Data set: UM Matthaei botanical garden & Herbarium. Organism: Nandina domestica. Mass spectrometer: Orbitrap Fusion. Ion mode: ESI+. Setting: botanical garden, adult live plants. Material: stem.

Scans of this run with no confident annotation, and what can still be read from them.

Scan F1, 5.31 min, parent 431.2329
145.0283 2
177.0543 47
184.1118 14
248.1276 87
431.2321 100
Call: Best ion formula, uncertain: C27H31N2O3+.
Peak assignments: m/z 431.2321 C27H31N2O3+ (precursor); m/z 248.1276 C14H18NO3+; m/z 184.1118 C13H14N+

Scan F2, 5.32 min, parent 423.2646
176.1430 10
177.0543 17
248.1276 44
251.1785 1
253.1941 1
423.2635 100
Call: C26H35N2O3+; most likely C26H34N2O3 as [M+H]+. No structure assigned. Likely class: Piperidines.
Peak assignments: m/z 423.2635 C26H35N2O3+ (precursor); m/z 248.1276 C14H18NO3+; m/z 176.1430 C12H18N+

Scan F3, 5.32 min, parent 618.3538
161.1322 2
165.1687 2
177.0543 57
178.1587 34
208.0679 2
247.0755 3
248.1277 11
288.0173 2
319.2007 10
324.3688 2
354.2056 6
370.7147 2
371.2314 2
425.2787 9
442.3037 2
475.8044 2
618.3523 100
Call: Tentative formulas, best first: C36H48N3O6+ 0.26. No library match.
